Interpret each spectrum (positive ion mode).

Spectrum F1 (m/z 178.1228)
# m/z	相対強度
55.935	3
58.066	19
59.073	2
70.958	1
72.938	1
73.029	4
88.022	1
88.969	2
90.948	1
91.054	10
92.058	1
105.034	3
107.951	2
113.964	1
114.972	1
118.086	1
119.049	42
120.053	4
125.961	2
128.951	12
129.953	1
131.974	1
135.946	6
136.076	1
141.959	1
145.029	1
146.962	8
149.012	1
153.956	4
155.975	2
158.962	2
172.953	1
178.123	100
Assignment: [M]+ of C11H16NO; a weak lead is trimethyl(phenacyl)azanium, C[N+](C)(C)CC(=O)c1ccccc1 or something close to it. (p = 0.51). Eluted at 4 s.
Candidates for C11H16NO [M]+, with the chance of each: trimethyl(phenacyl)azanium, C[N+](C)(C)CC(=O)c1ccccc1, p=0.45; something else, p=0.55
Peak assignments: m/z 178.123 C11H16NO+ precursor; m/z 119.049 C8H7O+ (C3H9N lost); m/z 105.034 C7H5O+ (C4H11N lost); m/z 91.054 C7H7+ (C4H9NO lost); m/z 58.066 C3H8N+ (C8H8O lost)

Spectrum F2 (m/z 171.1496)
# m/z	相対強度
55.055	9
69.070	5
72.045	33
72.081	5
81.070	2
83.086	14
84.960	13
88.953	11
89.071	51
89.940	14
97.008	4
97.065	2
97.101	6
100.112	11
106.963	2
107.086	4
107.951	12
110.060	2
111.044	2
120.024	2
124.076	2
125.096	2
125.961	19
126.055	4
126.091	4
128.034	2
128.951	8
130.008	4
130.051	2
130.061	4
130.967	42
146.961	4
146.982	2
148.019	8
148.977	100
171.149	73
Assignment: Tentative composition C9H19N2O+. Much of the strong signal is not assigned to this ion. Eluted at 13 s.

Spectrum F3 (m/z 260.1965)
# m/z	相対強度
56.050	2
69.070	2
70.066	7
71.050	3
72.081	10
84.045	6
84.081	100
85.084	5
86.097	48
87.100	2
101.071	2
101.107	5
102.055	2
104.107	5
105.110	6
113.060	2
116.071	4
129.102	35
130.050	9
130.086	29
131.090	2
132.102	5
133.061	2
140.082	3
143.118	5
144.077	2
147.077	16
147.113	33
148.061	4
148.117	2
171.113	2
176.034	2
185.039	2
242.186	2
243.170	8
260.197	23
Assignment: [M+H]+ of C12H25N3O3; a weak lead is H-Lys-Leu-OH, CC(C)CC(NC(=O)C(N)CCCCN)C(=O)O or something close to it. Class: Carboxylic acids and derivatives. (p = 0.54). Eluted at 17 s.
Candidates for C12H25N3O3 [M+H]+, with the chance of each: H-Lys-Leu-OH, CC(C)CC(NC(=O)C(N)CCCCN)C(=O)O, p=0.54; Lysyl-Isoleucine, CCC(C)C(NC(=O)C(N)CCCCN)C(=O)O, p=0.04; something else, p=0.42
Peak assignments: m/z 260.197 C12H26N3O3+ precursor; m/z 243.170 C12H23N2O3+ (NH3 lost); m/z 147.113 C6H15N2O2+ (C6H11NO lost); m/z 147.077 C5H11N2O3+ (C7H15N lost); m/z 143.118 C7H15N2O+ (C5H11NO2 lost); m/z 132.102 C6H14NO2+ (C6H12N2O lost); m/z 130.086 C6H12NO2+ (C6H14N2O lost); m/z 130.050 C5H8NO3+ (C7H18N2 lost); m/z 104.107 C5H14NO+ (C7H12N2O2 lost); m/z 101.107 C5H13N2+ (C7H13NO3 lost); m/z 86.097 C5H12N+ (C7H14N2O3 lost); m/z 84.081 C5H10N+ (C7H16N2O3 lost); m/z 84.045 C4H6NO+ (C8H20N2O2 lost); m/z 72.081 C4H10N+ (C8H16N2O3 lost); m/z 70.066 C4H8N+ (C8H18N2O3 lost)

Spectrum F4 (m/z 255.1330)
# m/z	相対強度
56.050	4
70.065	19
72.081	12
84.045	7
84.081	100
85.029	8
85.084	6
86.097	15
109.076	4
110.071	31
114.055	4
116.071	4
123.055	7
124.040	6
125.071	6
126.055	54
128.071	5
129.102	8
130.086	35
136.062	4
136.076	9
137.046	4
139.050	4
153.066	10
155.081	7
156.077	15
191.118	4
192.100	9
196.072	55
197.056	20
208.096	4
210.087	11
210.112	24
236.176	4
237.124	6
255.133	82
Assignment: Ion C12H19N2O4+, likely [M+H]+ of C12H18N2O4; structure open. Class: Carboxylic acids and derivatives. (p = 0.73). Eluted at 23 s.
Candidates for C12H18N2O4 [M+H]+, with the chance of each: Pyridosine, Cc1cc(=O)c(O)cn1CCCCC(N)C(=O)O, p=0.17; Furosine, NC(CCCCNCC(=O)c1ccco1)C(=O)O, p=0.06; something else, p=0.77
Peak assignments: m/z 255.133 C12H19N2O4+ precursor; m/z 237.124 C12H17N2O3+ (H2O lost); m/z 210.112 C11H16NO3+ (CH3NO lost); m/z 208.096 C11H14NO3+ (CH5NO lost); m/z 197.056 C8H9N2O4+ (C4H10 lost); m/z 196.072 C10H12O4+•; m/z 191.118 C11H15N2O+ (CH2O2 + H2O lost); m/z 155.081 C7H11N2O2+ (C5H8O2 lost); m/z 153.066 C7H9N2O2+ (C5H10O2 lost); m/z 139.050 C6H7N2O2+ (C6H12O2 lost); m/z 136.076 C8H10NO+ (C4H9NO3 lost); m/z 130.086 C6H12NO2+ (C6H7NO2 lost); m/z 128.071 C6H10NO2+ (C6H9NO2 lost); m/z 126.055 C6H8NO2+ (C6H11NO2 lost); m/z 125.071 C6H9N2O+ (C6H10O3 lost); m/z 124.040 C6H6NO2+ (C6H13NO2 lost); m/z 123.055 C6H7N2O+ (C6H12O3 lost); m/z 116.071 C5H10NO2+ (C7H9NO2 lost); m/z 114.055 C5H8NO2+ (C7H11NO2 lost); m/z 109.076 C6H9N2+ (C6H10O4 lost); m/z 86.097 C5H12N+ (C7H7NO4 lost); m/z 85.029 C4H5O2+ (C8H14N2O2 lost); m/z 84.081 C5H10N+ (C7H9NO4 lost); m/z 84.045 C4H6NO+ (C8H13NO3 lost); m/z 72.081 C4H10N+ (C8H9NO4 lost); m/z 70.065 C4H8N+ (C8H11NO4 lost); m/z 56.050 C3H6N+ (C9H13NO4 lost)

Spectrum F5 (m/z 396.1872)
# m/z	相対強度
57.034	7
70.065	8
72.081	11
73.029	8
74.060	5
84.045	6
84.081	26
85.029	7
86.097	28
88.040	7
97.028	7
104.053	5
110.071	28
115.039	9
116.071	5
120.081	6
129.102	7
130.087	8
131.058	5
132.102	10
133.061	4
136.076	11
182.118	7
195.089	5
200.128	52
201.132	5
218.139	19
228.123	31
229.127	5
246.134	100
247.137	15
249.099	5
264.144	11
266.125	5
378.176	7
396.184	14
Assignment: Ion C15H27N5NaO6+, likely [M+Na]+ of C15H27N5O6; structure open. Class: Polypeptides. Another ion of the same compound would help confirm this. (p = 0.85). Eluted at 27 s.
Peak assignments: m/z 396.184 C15H27N5NaO6+ precursor; m/z 378.176 C15H25N5NaO5+ (H2O lost); m/z 266.125 C11H16N5O3+ (C4H11NaO3 lost); m/z 200.128 C10H18NO3+ (C5H9N4NaO3 lost); m/z 182.118 C10H16NO2+; m/z 136.076 C8H10NO+; m/z 133.061 C4H9N2O3+; m/z 132.102 C6H14NO2+; m/z 131.058 C6H8N2Na+; m/z 130.087 C6H12NO2+; m/z 116.071 C5H10NO2+; m/z 115.039 C5H7O3+; m/z 110.071 C5H8N3+; m/z 97.028 C5H5O2+; m/z 88.040 C3H6NO2+; m/z 86.097 C5H12N+; m/z 85.029 C4H5O2+; m/z 84.081 C5H10N+; m/z 84.045 C4H6NO+; m/z 74.060 C3H8NO+; m/z 73.029 C3H5O2+; m/z 72.081 C4H10N+; m/z 70.065 C4H8N+; m/z 57.034 C3H5O+

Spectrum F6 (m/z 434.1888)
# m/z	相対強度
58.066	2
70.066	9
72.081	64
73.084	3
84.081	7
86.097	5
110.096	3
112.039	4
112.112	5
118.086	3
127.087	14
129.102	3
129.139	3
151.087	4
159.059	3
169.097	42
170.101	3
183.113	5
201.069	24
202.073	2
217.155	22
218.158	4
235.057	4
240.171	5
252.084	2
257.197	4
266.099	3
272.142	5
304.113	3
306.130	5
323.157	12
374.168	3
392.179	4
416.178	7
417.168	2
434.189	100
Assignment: Ion C17H32N5O4S2+, likely [M+H]+ of C17H31N5O4S2; structure open. (p = 0.85). Eluted at 29 s.
Peak assignments: m/z 434.189 C17H32N5O4S2+ precursor; m/z 416.178 C17H30N5O3S2+ (H2O lost); m/z 392.179 C15H30N5O3S2+ (C2H2O lost); m/z 374.168 C15H28N5O2S2+ (C2H4O2 lost); m/z 323.157 C12H27N4O2S2+ (C5H5NO2 lost); m/z 306.130 C12H24N3O2S2+ (C5H8N2O2 lost); m/z 272.142 C12H22N3O2S+ (C5H10N2O2S lost); m/z 266.099 C9H20N3O2S2+ (C8H12N2O2 lost); m/z 257.197 C12H25N4O2+ (C5H7NO2S2 lost); m/z 240.171 C12H22N3O2+ (C5H10N2O2S2 lost); m/z 217.155 C10H21N2O3+; m/z 183.113 C9H15N2O2+; m/z 169.097 C8H13N2O2+; m/z 159.059 C6H11N2OS+; m/z 151.087 C8H11N2O+; m/z 129.139 C7H17N2+; m/z 127.087 C6H11N2O+; m/z 118.086 C5H12NO2+; m/z 112.112 C7H14N+; m/z 112.039 C5H6NO2+; m/z 110.096 C7H12N+; m/z 86.097 C5H12N+; m/z 84.081 C5H10N+; m/z 72.081 C4H10N+; m/z 70.066 C4H8N+

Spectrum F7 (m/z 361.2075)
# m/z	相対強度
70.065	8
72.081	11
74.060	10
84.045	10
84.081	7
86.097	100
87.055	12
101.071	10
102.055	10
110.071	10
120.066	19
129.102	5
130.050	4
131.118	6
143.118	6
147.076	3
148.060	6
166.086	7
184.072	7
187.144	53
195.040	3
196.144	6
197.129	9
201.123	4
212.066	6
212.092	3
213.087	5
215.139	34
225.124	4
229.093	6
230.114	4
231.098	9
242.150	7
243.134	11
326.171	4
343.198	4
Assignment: [M+H]+ of C15H28N4O6; a weak lead is Leu-Gln-Thr, CC(C)CC(N)C(=O)NC(CCC(N)=O)C(=O)NC(C(=O)O)C(C)O or something close to it. (p = 0.52). Eluted at 35 s.
Candidates for C15H28N4O6 [M+H]+, with the chance of each: Leu-Gln-Thr, CC(C)CC(N)C(=O)NC(CCC(N)=O)C(=O)NC(C(=O)O)C(C)O, p=0.33; Leu-Thr-Gln, CC(C)CC(N)C(=O)NC(C(=O)NC(CCC(N)=O)C(=O)O)C(C)O, p=0.05; Ile-Gln-Thr, CCC(C)C(N)C(=O)NC(CCC(N)=O)C(=O)NC(C(=O)O)C(C)O, p=0.05; something else, p=0.57
Peak assignments: m/z 326.171 C15H24N3O5+ (H2O + NH3 lost); m/z 243.134 C11H19N2O4+ (C4H10N2O2 lost); m/z 242.150 C11H20N3O3+ (C4H9NO3 lost); m/z 231.098 C9H15N2O5+ (C6H14N2O lost); m/z 229.093 C8H13N4O4+ (C7H16O2 lost); m/z 225.124 C11H17N2O3+ (C4H12N2O3 lost); m/z 215.139 C10H19N2O3+ (C5H10N2O3 lost); m/z 213.087 C9H13N2O4+ (C6H16N2O2 lost); m/z 201.123 C9H17N2O3+ (C6H12N2O3 lost); m/z 197.129 C10H17N2O2+ (C5H12N2O4 lost); m/z 196.144 C10H18N3O+ (C5H11NO5 lost); m/z 187.144 C9H19N2O2+ (C6H10N2O4 lost); m/z 184.072 C7H10N3O3+ (C8H19NO3 lost); m/z 166.086 C9H12NO2+ (C6H17N3O4 lost); m/z 148.060 C5H10NO4+; m/z 143.118 C7H15N2O+; m/z 131.118 C6H15N2O+; m/z 130.050 C5H8NO3+; m/z 110.071 C5H8N3+; m/z 102.055 C4H8NO2+; m/z 101.071 C4H9N2O+; m/z 87.055 C3H7N2O+; m/z 86.097 C5H12N+; m/z 84.081 C5H10N+; m/z 84.045 C4H6NO+; m/z 74.060 C3H8NO+; m/z 72.081 C4H10N+; m/z 70.065 C4H8N+

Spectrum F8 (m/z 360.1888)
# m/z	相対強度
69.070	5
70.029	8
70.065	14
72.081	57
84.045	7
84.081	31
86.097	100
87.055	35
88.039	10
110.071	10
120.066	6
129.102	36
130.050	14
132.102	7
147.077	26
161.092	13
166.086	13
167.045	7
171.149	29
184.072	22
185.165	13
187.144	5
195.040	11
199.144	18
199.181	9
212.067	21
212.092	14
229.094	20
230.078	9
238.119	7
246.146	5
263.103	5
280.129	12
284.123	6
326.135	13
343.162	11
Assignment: [M+H]+ of C14H25N5O6; a weak lead is Asn-Asn-Ile, CCC(C)C(NC(=O)C(CC(N)=O)NC(=O)C(N)CC(N)=O)C(=O)O or something close to it. Class: Polypeptides. (p = 0.51). Eluted at 38 s.
Candidates for C14H25N5O6 [M+H]+, with the chance of each: Asn-Asn-Ile, CCC(C)C(NC(=O)C(CC(N)=O)NC(=O)C(N)CC(N)=O)C(=O)O, p=0.21; Asn-Asn-Leu, CC(C)CC(NC(=O)C(CC(N)=O)NC(=O)C(N)CC(N)=O)C(=O)O, p=0.06; something else, p=0.73
Peak assignments: m/z 343.162 C14H23N4O6+ (NH3 lost); m/z 284.123 C12H18N3O5+ (C2H8N2O lost); m/z 280.129 C13H18N3O4+ (CH8N2O2 lost); m/z 263.103 C13H15N2O4+ (CH11N3O2 lost); m/z 246.146 C10H20N3O4+ (C4H6N2O2 lost); m/z 238.119 C11H16N3O3+ (C3H10N2O3 lost); m/z 230.078 C8H12N3O5+ (C6H14N2O lost); m/z 229.094 C8H13N4O4+ (C6H13NO2 lost); m/z 212.067 C8H10N3O4+ (C6H16N2O2 lost); m/z 199.181 C11H23N2O+ (C3H3N3O5 lost); m/z 199.144 C10H19N2O2+ (C4H7N3O4 lost); m/z 195.040 C8H7N2O4+ (C6H19N3O2 lost); m/z 187.144 C9H19N2O2+ (C5H7N3O4 lost); m/z 185.165 C10H21N2O+ (C4H5N3O5 lost); m/z 184.072 C7H10N3O3+ (C7H16N2O3 lost); m/z 171.149 C9H19N2O+ (C5H7N3O5 lost); m/z 167.045 C7H7N2O3+ (C7H19N3O3 lost); m/z 166.086 C9H12NO2+ (C5H14N4O4 lost); m/z 161.092 C6H13N2O3+ (C8H13N3O3 lost); m/z 147.077 C5H11N2O3+; m/z 132.102 C6H14NO2+; m/z 130.050 C5H8NO3+; m/z 110.071 C5H8N3+; m/z 88.039 C3H6NO2+; m/z 87.055 C3H7N2O+; m/z 86.097 C5H12N+; m/z 84.081 C5H10N+; m/z 84.045 C4H6NO+; m/z 72.081 C4H10N+; m/z 70.065 C4H8N+; m/z 70.029 C3H4NO+; m/z 69.070 C5H9+

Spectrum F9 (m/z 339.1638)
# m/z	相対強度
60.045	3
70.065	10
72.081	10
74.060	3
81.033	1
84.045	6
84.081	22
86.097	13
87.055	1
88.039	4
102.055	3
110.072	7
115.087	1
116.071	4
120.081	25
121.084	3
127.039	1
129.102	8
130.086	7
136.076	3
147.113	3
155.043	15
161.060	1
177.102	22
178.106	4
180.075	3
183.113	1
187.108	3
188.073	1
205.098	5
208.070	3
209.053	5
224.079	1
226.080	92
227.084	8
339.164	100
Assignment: Ion C13H24N4NaO5+, likely [M+Na]+ of C13H24N4O5; structure open. (p = 0.74). Eluted at 51 s.
Peak assignments: m/z 339.164 C13H24N4NaO5+ precursor; m/z 226.080 C7H13N3NaO4+ (C6H11NO lost); m/z 209.053 C7H10N2NaO4+ (C6H14N2O lost); m/z 205.098 C11H13N2O2+ (C2H11N2NaO3 lost); m/z 177.102 C10H13N2O+ (C3H11N2NaO4 lost); m/z 155.043 C4H8N2NaO3+ (C9H16N2O2 lost); m/z 130.086 C6H12NO2+; m/z 116.071 C5H10NO2+; m/z 110.072 C5H8N3+; m/z 88.039 C3H6NO2+; m/z 86.097 C5H12N+; m/z 84.081 C5H10N+; m/z 84.045 C4H6NO+; m/z 72.081 C4H10N+; m/z 70.065 C4H8N+

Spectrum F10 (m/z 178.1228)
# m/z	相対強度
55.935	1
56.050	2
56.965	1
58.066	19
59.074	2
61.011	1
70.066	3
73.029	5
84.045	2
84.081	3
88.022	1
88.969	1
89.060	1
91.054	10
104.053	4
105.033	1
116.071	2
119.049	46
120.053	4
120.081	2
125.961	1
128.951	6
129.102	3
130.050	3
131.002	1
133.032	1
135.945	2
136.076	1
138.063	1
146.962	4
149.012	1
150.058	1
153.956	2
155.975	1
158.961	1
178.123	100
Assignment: [M]+ of C11H16NO; best candidate, uncertain: trimethyl(phenacyl)azanium, C[N+](C)(C)CC(=O)c1ccccc1. (p = 0.54). Eluted at 55 s.
Candidates for C11H16NO [M]+, with the chance of each: trimethyl(phenacyl)azanium, C[N+](C)(C)CC(=O)c1ccccc1, p=0.54; something else, p=0.46
Peak assignments: m/z 178.123 C11H16NO+ precursor; m/z 119.049 C8H7O+ (C3H9N lost); m/z 91.054 C7H7+ (C4H9NO lost); m/z 84.081 C5H10N+ (C6H6O lost); m/z 70.066 C4H8N+ (C7H8O lost); m/z 58.066 C3H8N+ (C8H8O lost); m/z 56.050 C3H6N+ (C8H10O lost)

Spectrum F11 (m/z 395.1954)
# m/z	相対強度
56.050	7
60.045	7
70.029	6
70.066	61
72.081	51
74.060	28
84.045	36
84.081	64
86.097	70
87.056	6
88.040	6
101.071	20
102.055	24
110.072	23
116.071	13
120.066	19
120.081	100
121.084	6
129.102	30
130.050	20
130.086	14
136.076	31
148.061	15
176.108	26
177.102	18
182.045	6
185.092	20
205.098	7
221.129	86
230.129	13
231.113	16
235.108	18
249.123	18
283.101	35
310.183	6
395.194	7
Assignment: Candidate ion formulas, none certain: C23H27N2O4+ (95% of fragment height). Low-mass fragments fit 130.050 C5H8NO3+, 116.071 C5H10NO2+, 102.055 C4H8NO2+, 101.071 C4H9N2O+, 88.040 C3H6NO2+, 87.056 C3H7N2O+, 86.097 C5H12N+, 84.081 C5H10N+, 84.045 C4H6NO+, 74.060 C3H8NO+, 72.081 C4H10N+, 70.066 C4H8N+, 70.029 C3H4NO+, 60.045 C2H6NO+, 56.050 C3H6N+. Commonly read as 86.097 (leucine or isoleucine immonium), 84.081 (lysine or pipecolate immonium), 84.045 (glutamate or glutamine fragment), though other structures fit. Eluted at 60 s.

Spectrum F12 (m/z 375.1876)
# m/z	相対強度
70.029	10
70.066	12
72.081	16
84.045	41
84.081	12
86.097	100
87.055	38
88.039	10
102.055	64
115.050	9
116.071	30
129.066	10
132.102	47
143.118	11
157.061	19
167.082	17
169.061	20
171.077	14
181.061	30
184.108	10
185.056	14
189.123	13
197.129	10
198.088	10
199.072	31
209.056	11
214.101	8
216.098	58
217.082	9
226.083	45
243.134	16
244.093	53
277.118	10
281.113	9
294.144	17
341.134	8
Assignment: [M+H]+ of C15H26N4O7; a weak lead is Asn-Glu-Ile, CCC(C)C(NC(=O)C(CCC(=O)O)NC(=O)C(N)CC(N)=O)C(=O)O or something close to it. Class: Polypeptides. (p = 0.52). Eluted at 61 s.
Candidates for C15H26N4O7 [M+H]+, with the chance of each: Asn-Glu-Ile, CCC(C)C(NC(=O)C(CCC(=O)O)NC(=O)C(N)CC(N)=O)C(=O)O, p=0.34; Asn-Glu-Leu, CC(C)CC(NC(=O)C(CCC(=O)O)NC(=O)C(N)CC(N)=O)C(=O)O, p=0.03; something else, p=0.63
Peak assignments: m/z 294.144 C14H20N3O4+ (CH7NO3 lost); m/z 281.113 C13H17N2O5+ (C2H10N2O2 lost); m/z 277.118 C14H17N2O4+ (CH10N2O3 lost); m/z 244.093 C9H14N3O5+ (C6H13NO2 lost); m/z 243.134 C11H19N2O4+ (C4H8N2O3 lost); m/z 226.083 C9H12N3O4+ (C6H15NO3 lost); m/z 217.082 C8H13N2O5+ (C7H14N2O2 lost); m/z 216.098 C8H14N3O4+ (C7H13NO3 lost); m/z 199.072 C8H11N2O4+ (C7H16N2O3 lost); m/z 198.088 C8H12N3O3+ (C7H15NO4 lost); m/z 197.129 C10H17N2O2+ (C5H10N2O5 lost); m/z 189.123 C8H17N2O3+ (C7H10N2O4 lost); m/z 185.056 C7H9N2O4+ (C8H18N2O3 lost); m/z 184.108 C8H14N3O2+ (C7H13NO5 lost); m/z 181.061 C8H9N2O3+ (C7H18N2O4 lost); m/z 171.077 C7H11N2O3+; m/z 169.061 C7H9N2O3+; m/z 167.082 C8H11N2O2+; m/z 157.061 C6H9N2O3+; m/z 143.118 C7H15N2O+; m/z 132.102 C6H14NO2+; m/z 129.066 C5H9N2O2+; m/z 116.071 C5H10NO2+; m/z 115.050 C4H7N2O2+; m/z 102.055 C4H8NO2+; m/z 88.039 C3H6NO2+; m/z 87.055 C3H7N2O+; m/z 86.097 C5H12N+; m/z 84.081 C5H10N+; m/z 84.045 C4H6NO+; m/z 72.081 C4H10N+; m/z 70.066 C4H8N+; m/z 70.029 C3H4NO+

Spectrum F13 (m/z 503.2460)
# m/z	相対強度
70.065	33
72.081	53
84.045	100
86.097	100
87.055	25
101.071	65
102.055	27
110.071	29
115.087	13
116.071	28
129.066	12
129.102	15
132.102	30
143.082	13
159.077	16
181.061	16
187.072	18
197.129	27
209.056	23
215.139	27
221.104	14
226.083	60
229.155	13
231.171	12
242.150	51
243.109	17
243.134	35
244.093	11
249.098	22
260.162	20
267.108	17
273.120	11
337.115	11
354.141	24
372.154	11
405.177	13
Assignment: Low-mass fragments fit 159.077 C6H11N2O3+, 129.066 C5H9N2O2+, 116.071 C5H10NO2+, 115.087 C5H11N2O+, 102.055 C4H8NO2+, 101.071 C4H9N2O+, 87.055 C3H7N2O+, 86.097 C5H12N+, 84.045 C4H6NO+, 72.081 C4H10N+, 70.065 C4H8N+. Commonly read as 86.097 (leucine or isoleucine immonium), 84.045 (glutamate or glutamine fragment), 70.065 (proline immonium), though other structures fit. Eluted at 61 s.

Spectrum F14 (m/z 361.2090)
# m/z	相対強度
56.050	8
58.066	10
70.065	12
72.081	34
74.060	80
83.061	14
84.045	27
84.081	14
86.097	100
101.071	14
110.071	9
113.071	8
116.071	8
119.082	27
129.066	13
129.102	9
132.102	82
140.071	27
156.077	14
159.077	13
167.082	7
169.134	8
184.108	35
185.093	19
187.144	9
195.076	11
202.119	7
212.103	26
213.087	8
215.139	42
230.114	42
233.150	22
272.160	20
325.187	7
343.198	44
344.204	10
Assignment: [M+H]+ of C15H28N4O6; a weak lead is Gln-Thr-Leu, CC(C)CC(NC(=O)C(NC(=O)C(N)CCC(N)=O)C(C)O)C(=O)O or something close to it. (p = 0.51). Eluted at 64 s.
Candidates for C15H28N4O6 [M+H]+, with the chance of each: Gln-Thr-Leu, CC(C)CC(NC(=O)C(NC(=O)C(N)CCC(N)=O)C(C)O)C(=O)O, p=0.30; Gln-Thr-Ile, CCC(C)C(NC(=O)C(NC(=O)C(N)CCC(N)=O)C(C)O)C(=O)O, p=0.11; something else, p=0.59
Peak assignments: m/z 343.198 C15H27N4O5+ (H2O lost); m/z 325.187 C15H25N4O4+ (2 H2O lost); m/z 272.160 C12H22N3O4+ (C3H7NO2 lost); m/z 233.150 C10H21N2O4+ (C5H8N2O2 lost); m/z 230.114 C9H16N3O4+ (C6H13NO2 lost); m/z 215.139 C10H19N2O3+ (C5H10N2O3 lost); m/z 213.087 C9H13N2O4+ (C6H16N2O2 lost); m/z 212.103 C9H14N3O3+ (C6H15NO3 lost); m/z 202.119 C8H16N3O3+ (C7H13NO3 lost); m/z 195.076 C9H11N2O3+ (C6H18N2O3 lost); m/z 187.144 C9H19N2O2+ (C6H10N2O4 lost); m/z 185.093 C8H13N2O3+ (C7H16N2O3 lost); m/z 184.108 C8H14N3O2+ (C7H15NO4 lost); m/z 169.134 C9H17N2O+ (C6H12N2O5 lost); m/z 167.082 C8H11N2O2+ (C7H18N2O4 lost); m/z 159.077 C6H11N2O3+; m/z 156.077 C6H10N3O2+; m/z 140.071 C7H10NO2+; m/z 132.102 C6H14NO2+; m/z 129.066 C5H9N2O2+; m/z 119.082 C4H11N2O2+; m/z 116.071 C5H10NO2+; m/z 113.071 C5H9N2O+; m/z 110.071 C5H8N3+; m/z 101.071 C4H9N2O+; m/z 86.097 C5H12N+; m/z 84.081 C5H10N+; m/z 84.045 C4H6NO+; m/z 83.061 C4H7N2+; m/z 74.060 C3H8NO+; m/z 72.081 C4H10N+; m/z 70.065 C4H8N+; m/z 58.066 C3H8N+; m/z 56.050 C3H6N+

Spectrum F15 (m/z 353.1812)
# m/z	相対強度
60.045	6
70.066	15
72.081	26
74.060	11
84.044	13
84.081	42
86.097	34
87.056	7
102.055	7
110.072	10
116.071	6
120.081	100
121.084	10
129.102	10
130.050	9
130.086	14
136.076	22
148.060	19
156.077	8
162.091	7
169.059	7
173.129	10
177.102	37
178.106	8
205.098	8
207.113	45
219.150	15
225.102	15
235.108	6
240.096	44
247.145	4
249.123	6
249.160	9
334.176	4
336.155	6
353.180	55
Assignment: Low-mass fragments fit 130.050 C5H8NO3+, 116.071 C5H10NO2+, 102.055 C4H8NO2+, 87.056 C3H7N2O+, 86.097 C5H12N+, 84.081 C5H10N+, 84.044 C4H6NO+, 74.060 C3H8NO+, 72.081 C4H10N+, 70.066 C4H8N+, 60.045 C2H6NO+. Commonly read as 86.097 (leucine or isoleucine immonium), 84.081 (lysine or pipecolate immonium), 70.066 (proline immonium), though other structures fit. Eluted at 65 s.

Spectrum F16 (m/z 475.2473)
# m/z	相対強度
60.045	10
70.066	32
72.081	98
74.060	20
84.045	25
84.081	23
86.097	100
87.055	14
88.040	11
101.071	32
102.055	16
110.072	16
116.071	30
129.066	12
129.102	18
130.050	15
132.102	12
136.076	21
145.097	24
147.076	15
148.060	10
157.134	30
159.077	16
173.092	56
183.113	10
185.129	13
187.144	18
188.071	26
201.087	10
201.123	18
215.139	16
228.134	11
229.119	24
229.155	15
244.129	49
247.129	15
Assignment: Candidate ion formulas, none certain: C22H39N2O7S+ (100% of fragment height). Low-mass fragments fit 147.076 C5H11N2O3+, 145.097 C6H13N2O2+, 136.076 C8H10NO+, 130.050 C5H8NO3+, 116.071 C5H10NO2+, 102.055 C4H8NO2+, 101.071 C4H9N2O+, 88.040 C3H6NO2+, 87.055 C3H7N2O+, 86.097 C5H12N+, 84.081 C5H10N+, 84.045 C4H6NO+, 74.060 C3H8NO+, 72.081 C4H10N+, 70.066 C4H8N+, 60.045 C2H6NO+. Commonly read as 136.076 (tyrosine immonium), 86.097 (leucine or isoleucine immonium), 84.081 (lysine or pipecolate immonium), though other structures fit. Eluted at 65 s.

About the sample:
Organism or sample type: Mus musculus
Mass spectrometer: QExactive
Sample metadata: strain: DBA/2J; material: feces; time: 2 weeks
Dataset: Mouse Paroxetine administration
Repository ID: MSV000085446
